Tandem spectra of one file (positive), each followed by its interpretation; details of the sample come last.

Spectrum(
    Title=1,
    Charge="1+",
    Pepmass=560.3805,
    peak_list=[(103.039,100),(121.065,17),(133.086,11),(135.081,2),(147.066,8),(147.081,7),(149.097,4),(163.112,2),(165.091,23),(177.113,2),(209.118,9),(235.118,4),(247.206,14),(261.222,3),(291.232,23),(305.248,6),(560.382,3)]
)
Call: Tentatively CCCCCCCCCc1ccc(OCCOCCOCCOCCOCCOCCOCC(=O)O)cc1 or a related isomer (C29H50O9, [M+NH4]+). (p = 0.50). RT 7.2 min.
Annotated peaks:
560.382 C29H54NO9+ (precursor)
305.248 C20H33O2+
291.232 C19H31O2+
247.206 C17H27O+
235.118 C10H19O6+
209.118 C12H17O3+
165.091 C10H13O2+
149.097 C10H13O+
147.081 C10H11O+
147.066 C6H11O4+
133.086 C6H13O3+
121.065 C8H9O+
103.039 C4H7O3+
Chance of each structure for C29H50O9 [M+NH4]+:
CCCCCCCCCc1ccc(OCCOCCOCCOCCOCCOCCOCC(=O)O)cc1 (20%)
CCC(C)CCC(CC)c1ccc(OCCOCCOCCOCCOCCOCCOCC(=O)O)cc1 (6%)
something else (74%)

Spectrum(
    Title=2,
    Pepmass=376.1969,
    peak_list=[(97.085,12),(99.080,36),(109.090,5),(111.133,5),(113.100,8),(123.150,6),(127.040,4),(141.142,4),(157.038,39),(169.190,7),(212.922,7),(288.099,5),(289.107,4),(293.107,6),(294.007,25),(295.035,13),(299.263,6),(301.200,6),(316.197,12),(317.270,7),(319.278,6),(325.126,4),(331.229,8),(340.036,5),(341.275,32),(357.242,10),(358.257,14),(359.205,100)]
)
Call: The ion is C17H30NO8+. A better scan would help confirm this. Much of the strong signal is not assigned to this ion. RT 2.5 min.

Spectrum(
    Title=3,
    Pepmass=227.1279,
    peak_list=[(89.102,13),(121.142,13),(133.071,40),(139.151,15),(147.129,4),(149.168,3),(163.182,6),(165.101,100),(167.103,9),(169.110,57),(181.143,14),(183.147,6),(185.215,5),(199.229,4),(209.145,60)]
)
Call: The ion is C12H19O4+. A better scan would help confirm this. Much of the strong signal is not assigned to this ion. RT 6.5 min.

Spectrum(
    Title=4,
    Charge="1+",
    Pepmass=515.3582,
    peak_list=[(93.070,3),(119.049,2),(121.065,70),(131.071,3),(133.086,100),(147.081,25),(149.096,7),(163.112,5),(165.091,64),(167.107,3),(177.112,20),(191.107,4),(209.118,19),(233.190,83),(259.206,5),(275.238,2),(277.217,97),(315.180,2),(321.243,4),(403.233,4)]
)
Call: Tentatively CC(C)(C)CC(C)(C)c1ccc(OCCOCCOCCOCCOCCOCCOCCO)cc1 (C28H50O8, [M+H]+). (p = 0.67). RT 6.0 min.
Annotated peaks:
403.233 C20H35O8+
277.217 C18H29O2+
259.206 C18H27O+
233.190 C16H25O+
209.118 C12H17O3+
191.107 C12H15O2+
165.091 C10H13O2+
163.112 C11H15O+
149.096 C10H13O+
147.081 C10H11O+
121.065 C8H9O+
Chance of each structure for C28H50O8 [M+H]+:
CC(C)(C)CC(C)(C)c1ccc(OCCOCCOCCOCCOCCOCCOCCO)cc1 (67%)
CCCCCCCCc1ccc(OCCOCCOCCOCCOCCOCCOCCO)cc1 (3%)
something else (30%)

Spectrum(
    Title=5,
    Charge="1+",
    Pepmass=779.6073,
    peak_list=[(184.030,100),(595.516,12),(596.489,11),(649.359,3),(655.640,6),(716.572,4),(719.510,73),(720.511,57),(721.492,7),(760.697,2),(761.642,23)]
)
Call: Tentative composition C43H85N2NaO6P+. A better scan would help confirm this. RT 18.0 min.

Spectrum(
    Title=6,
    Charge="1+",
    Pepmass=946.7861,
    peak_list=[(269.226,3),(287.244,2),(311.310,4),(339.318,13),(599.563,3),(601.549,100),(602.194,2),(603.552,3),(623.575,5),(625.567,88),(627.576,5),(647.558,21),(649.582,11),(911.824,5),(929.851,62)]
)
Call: Tentative composition C61H104NO6+. Much of the strong signal is not assigned to this ion. RT 27.1 min.

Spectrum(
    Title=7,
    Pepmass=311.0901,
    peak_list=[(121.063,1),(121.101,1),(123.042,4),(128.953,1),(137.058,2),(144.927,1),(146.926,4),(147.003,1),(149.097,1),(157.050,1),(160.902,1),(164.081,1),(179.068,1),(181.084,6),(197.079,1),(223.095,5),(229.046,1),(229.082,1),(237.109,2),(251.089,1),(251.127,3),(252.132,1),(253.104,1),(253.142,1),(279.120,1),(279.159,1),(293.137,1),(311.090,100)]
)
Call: Fragments with one fitting formula: 157.050 C7H9O4+, 149.097 C10H13O+, 121.101 C9H13+. No confident formula. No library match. RT 2.7 min.

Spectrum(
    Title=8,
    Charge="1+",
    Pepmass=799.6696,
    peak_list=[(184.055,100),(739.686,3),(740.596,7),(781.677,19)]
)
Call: The ion is C46H92N2O6P+. A better scan would help confirm this. Much of the strong signal is not assigned to this ion. RT 22.4 min.

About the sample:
Organism: Homo sapiens
Instrument: LTQ Velos ETD
Clinical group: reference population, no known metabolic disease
Material: blood plasma
Method: LC-MS/MS lipidomics positive mode
Title: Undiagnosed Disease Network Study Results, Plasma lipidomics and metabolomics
